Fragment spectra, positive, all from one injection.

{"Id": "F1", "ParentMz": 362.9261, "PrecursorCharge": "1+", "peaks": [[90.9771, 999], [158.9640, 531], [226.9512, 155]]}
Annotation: Likely salt cluster ion: C5H5O10Na6+. Estimated probability 0.94. Observed at 10.8 min.

{"Id": "F2", "ParentMz": 179.1285, "PrecursorCharge": "1+", "peaks": [[81.0453, 80, "C4H5N2+ loss of C5H10N2"], [95.0608, 309, "C5H7N2+ loss of C4H8N2"], [96.0560, 93, "C4H6N3+ loss of C5H9N"], [97.0764, 175, "C5H9N2+ loss of C4H6N2"], [109.0763, 69, "C6H9N2+ loss of C3H6N2"], [110.0716, 222, "C5H8N3+ loss of C4H7N"], [111.0918, 106, "C6H11N2+ loss of C3H4N2"], [112.0872, 162, "C5H10N3+ loss of C4H5N"], [116.9720, 78], [120.0558, 75, "C6H6N3+ loss of C3H9N"], [121.0761, 60, "C7H9N2+ loss of C2H6N2"], [122.0714, 113, "C6H8N3+ loss of C3H7N"], [136.0869, 234, "C7H10N3+ loss of C2H5N"], [137.0820, 999, "C6H9N4+ loss of C3H6"], [137.1060, 78, "C8H13N2+ loss of CH2N2"], [138.0860, 68], [138.1024, 263, "C7H12N3+ loss of C2H3N"], [139.0976, 146, "C6H11N4+ loss of C3H4"], [161.0820, 77], [162.1022, 118, "C9H12N3+ loss of NH3"], [163.0970, 79, "C8H11N4+ loss of CH4"], [179.1288, 339, "C9H15N4+ precursor"]]}
Annotation: Composition C9H15N4+; not identified further. This scan alone may not settle the call. Estimated probability 0.94. Observed at 10.7 min.

{"Id": "F3", "ParentMz": 970.4902, "PrecursorCharge": "1+", "peaks": [[89.0603, 100, "C4H9O2+"], [90.9780, 86], [103.0757, 999, "C5H11O2+"], [104.0799, 33], [147.1033, 174, "C7H15O3+"], [158.9661, 90], [225.0458, 31], [226.9548, 77], [407.2306, 30], [451.2565, 32], [930.7202, 30]]}
Annotation: Ion formula probably C44H76NO22+. Another ion of the same compound would help confirm this. Estimated probability 0.58. Observed at 10.8 min.

{"Id": "F4", "ParentMz": 284.3310, "PrecursorCharge": "1+", "peaks": [[99.0809, 34], [102.1283, 22, "C6H16N+"], [110.0724, 19], [116.9736, 15], [124.0880, 8], [137.0830, 10], [161.0834, 12], [172.2081, 15, "C11H26N+"], [186.2215, 247, "C12H28N+ loss of C7H14"], [187.2250, 31], [202.1115, 17], [233.8995, 23], [238.8820, 15], [243.1394, 15], [261.8987, 30], [284.3306, 999, "C19H42N+ precursor"]]}
Annotation: Ion formula probably C19H42N+. This scan alone may not settle the call. Estimated probability 0.81. Observed at 10.4 min.

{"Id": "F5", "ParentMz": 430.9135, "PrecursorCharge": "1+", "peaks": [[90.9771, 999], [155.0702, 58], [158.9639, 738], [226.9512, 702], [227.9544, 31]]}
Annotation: Likely inorganic or metal-containing ion. Estimated probability 0.80. Observed at 10.8 min.

{"Id": "F6", "ParentMz": 389.1804, "PrecursorCharge": "1+", "peaks": [[83.0497, 78, "C5H7O+"], [101.0602, 36], [111.0442, 158, "C6H7O2+"], [127.0755, 48, "C7H11O2+"], [129.0545, 64, "C6H9O3+"], [149.0233, 910, "C8H5O3+"], [155.0701, 999], [156.0735, 92], [167.0338, 101, "C8H7O4+"], [173.0808, 334, "C8H13O4+"], [174.0842, 40], [217.1068, 157, "C10H17O5+"], [261.1336, 62, "C12H21O6+"], [345.1311, 44], [389.1800, 380, "C18H29O9+ precursor"]]}
Annotation: [M+H]+ of C18H28O9; best candidate, uncertain: 1,4,7,14,17-pentaoxacyclotricosane-8,13,18,23-tetrone, O=C1CCCCC(=O)OCCOC(=O)CCCCC(=O)OCCOCCO1. Estimated probability 0.65. Observed at 10.6 min.
Candidates for C18H28O9 [M+H]+, with the chance of each: 1,4,7,14,17-pentaoxacyclotricosane-8,13,18,23-tetrone, O=C1CCCCC(=O)OCCOC(=O)CCCCC(=O)OCCOCCO1, p=65%; something else, p=35%

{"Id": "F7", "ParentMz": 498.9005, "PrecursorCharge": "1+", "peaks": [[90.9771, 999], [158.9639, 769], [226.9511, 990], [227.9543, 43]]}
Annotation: Likely salt cluster ion: C7H3O10F6Na6+. Estimated probability 0.96. Observed at 10.8 min.

{"Id": "F8", "ParentMz": 172.2061, "PrecursorCharge": "1+", "peaks": [[83.0860, 39, "C6H11+ loss of C5H15N"], [88.1125, 51, "C5H14N+ loss of C6H12"], [92.0373, 12], [116.1435, 46, "C7H18N+ loss of C4H8"], [128.1434, 211, "C8H18N+ loss of C3H8"], [130.1591, 18, "C8H20N+ loss of C3H6"], [131.1624, 7], [133.0634, 18], [155.0701, 6], [172.2058, 999, "C11H26N+ precursor"]]}
Annotation: C11H26N+; most likely C11H25N as [M+H]+. No structure assigned. Class: Organonitrogen compounds. Estimated probability 0.83. Observed at 10.8 min.

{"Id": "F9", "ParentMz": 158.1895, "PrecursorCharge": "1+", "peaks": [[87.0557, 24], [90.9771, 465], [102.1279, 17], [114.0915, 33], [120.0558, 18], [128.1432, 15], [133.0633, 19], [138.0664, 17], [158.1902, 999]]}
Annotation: Likely inorganic or metal-containing ion. This scan alone may not settle the call. Estimated probability 0.68. Observed at 10.8 min.

{"Id": "F10", "ParentMz": 176.1058, "PrecursorCharge": "1+", "peaks": [[82.0531, 291], [83.0609, 43], [93.0452, 74], [94.0530, 136], [95.0608, 201], [97.0765, 41], [107.0607, 35], [108.0563, 35], [108.0684, 74], [109.0765, 37], [110.0716, 51], [120.0558, 64], [122.0715, 59], [134.0713, 516], [135.0791, 999, "C9H11O+ loss of C2H3N"], [136.0742, 77], [136.0860, 138], [137.0822, 63], [149.0823, 54], [153.0895, 72], [161.0820, 80], [176.1058, 599, "C11H14NO+ precursor"]]}
Annotation: Ion formula probably C11H14NO+. This scan alone may not settle the call. Estimated probability 0.74. Observed at 10.6 min.

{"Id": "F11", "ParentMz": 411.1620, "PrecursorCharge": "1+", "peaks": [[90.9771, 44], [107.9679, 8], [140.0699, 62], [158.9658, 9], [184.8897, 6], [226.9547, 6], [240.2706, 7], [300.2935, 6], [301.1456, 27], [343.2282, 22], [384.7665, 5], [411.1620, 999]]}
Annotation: Ion formula probably C18H28NaO9+. Another ion of the same compound would help confirm this. Observed at 10.8 min.

{"Id": "F12", "ParentMz": 433.2059, "PrecursorCharge": "1+", "peaks": [[83.0496, 64, "C5H7O+"], [111.0442, 146, "C6H7O2+"], [127.0753, 44, "C7H11O2+"], [129.0547, 58, "C6H9O3+"], [155.0701, 999], [156.0734, 98], [173.0807, 211, "C8H13O4+"], [217.1067, 155, "C10H17O5+"], [389.1800, 84, "C18H29O9+ loss of C2H4O"], [433.2061, 315, "C20H33O10+ precursor"]]}
Annotation: [M+H]+ of C20H32O10; best candidate, uncertain: 1,4,7,14,17,20-hexaoxacyclohexacosane-8,13,21,26-tetrone, O=C1CCCCC(=O)OCCOCCOC(=O)CCCCC(=O)OCCOCCO1. Estimated probability 0.67. Observed at 10.8 min.
Candidates for C20H32O10 [M+H]+, with the chance of each: 1,4,7,14,17,20-hexaoxacyclohexacosane-8,13,21,26-tetrone, O=C1CCCCC(=O)OCCOCCOC(=O)CCCCC(=O)OCCOCCO1, p=67%; something else, p=33%

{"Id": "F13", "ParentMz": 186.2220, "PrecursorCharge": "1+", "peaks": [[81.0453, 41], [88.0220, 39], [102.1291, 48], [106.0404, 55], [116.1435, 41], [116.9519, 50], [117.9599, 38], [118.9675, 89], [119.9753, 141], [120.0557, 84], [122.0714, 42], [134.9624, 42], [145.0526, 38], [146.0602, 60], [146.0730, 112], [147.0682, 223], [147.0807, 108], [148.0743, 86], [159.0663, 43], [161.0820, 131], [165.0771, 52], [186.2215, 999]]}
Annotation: Ion formula probably C12H28N+. May be an in-source fragment. Observed at 10.7 min.

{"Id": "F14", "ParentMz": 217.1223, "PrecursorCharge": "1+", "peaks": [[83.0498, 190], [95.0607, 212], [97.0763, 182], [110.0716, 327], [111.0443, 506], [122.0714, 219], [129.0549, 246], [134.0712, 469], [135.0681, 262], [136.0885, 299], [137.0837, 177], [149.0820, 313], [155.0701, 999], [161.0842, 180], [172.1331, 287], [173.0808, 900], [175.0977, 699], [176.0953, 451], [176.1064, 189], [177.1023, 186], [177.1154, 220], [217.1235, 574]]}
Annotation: No confident match or formula. Observed at 10.6 min.

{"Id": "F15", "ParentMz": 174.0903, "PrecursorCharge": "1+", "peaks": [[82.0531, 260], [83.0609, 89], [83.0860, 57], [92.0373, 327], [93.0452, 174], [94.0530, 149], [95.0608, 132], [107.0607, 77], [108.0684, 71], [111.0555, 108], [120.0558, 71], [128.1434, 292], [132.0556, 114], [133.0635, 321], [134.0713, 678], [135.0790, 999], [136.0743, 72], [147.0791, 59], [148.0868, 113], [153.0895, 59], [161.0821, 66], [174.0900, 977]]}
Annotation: Fragments with one fitting formula: 83.0860 C6H11+. Observed at 10.4 min.

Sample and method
Organism or sample type: Homo sapiens
Mass spectrometer: Q Exactive
Preparation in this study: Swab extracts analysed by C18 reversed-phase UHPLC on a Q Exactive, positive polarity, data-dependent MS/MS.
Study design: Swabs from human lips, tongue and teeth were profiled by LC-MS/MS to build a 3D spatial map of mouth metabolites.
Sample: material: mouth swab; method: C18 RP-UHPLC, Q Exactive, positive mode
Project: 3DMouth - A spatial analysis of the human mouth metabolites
Tags: Human, Swab, Mouth, Teeth
MassIVE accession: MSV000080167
